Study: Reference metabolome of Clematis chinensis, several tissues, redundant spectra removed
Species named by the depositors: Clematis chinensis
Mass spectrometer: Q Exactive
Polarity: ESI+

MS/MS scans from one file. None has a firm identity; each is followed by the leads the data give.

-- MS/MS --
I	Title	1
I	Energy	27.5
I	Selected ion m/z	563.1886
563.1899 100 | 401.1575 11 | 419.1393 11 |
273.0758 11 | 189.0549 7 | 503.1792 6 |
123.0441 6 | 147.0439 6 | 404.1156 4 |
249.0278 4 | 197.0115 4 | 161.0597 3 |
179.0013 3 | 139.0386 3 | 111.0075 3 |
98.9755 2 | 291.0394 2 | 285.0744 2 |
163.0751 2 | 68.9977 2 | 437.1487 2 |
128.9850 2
Low-mass fragments fit 123.0441 C7H7O2+, 111.0075 C5H3O3+. No confident formula. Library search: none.

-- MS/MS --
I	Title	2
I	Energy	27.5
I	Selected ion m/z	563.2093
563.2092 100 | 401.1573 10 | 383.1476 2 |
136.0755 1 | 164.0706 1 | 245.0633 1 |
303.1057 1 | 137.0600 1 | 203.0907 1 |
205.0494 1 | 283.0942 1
Best ion formula, uncertain: C26H36NaO12+.
Fragment ions: m/z 563.2092 precursor | m/z 401.1573 C20H26NaO7+ (C6H10O5 lost) | m/z 383.1476 C20H24NaO6+ (C6H12O6 lost) | m/z 303.1057 C11H20NaO8+ | m/z 283.0942 C15H16NaO4+ | m/z 245.0633 C8H14NaO7+ | m/z 205.0494 C11H9O4+ | m/z 203.0907 C9H15O5+ | m/z 137.0600 C8H9O2+

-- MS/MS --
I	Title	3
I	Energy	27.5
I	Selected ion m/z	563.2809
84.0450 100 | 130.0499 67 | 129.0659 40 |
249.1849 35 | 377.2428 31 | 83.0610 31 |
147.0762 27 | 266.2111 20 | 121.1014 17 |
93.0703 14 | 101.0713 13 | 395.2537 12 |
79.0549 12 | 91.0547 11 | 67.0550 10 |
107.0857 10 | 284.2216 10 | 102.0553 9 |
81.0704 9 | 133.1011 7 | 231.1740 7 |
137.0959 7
Low-mass fragments fit 147.0762 C5H11N2O3+, 133.1011 C10H13+, 130.0499 C5H8NO3+, 129.0659 C5H9N2O2+, 121.1014 C9H13+, 107.0857 C8H11+, 102.0553 C4H8NO2+, 101.0713 C4H9N2O+, 93.0703 C7H9+, 91.0547 C7H7+, 84.0450 C4H6NO+, 83.0610 C4H7N2+, 81.0704 C6H9+, 79.0549 C6H7+, 67.0550 C5H7+. Commonly read as 84.0450 (glutamate or glutamine fragment), though other structures fit. No confident formula. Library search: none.
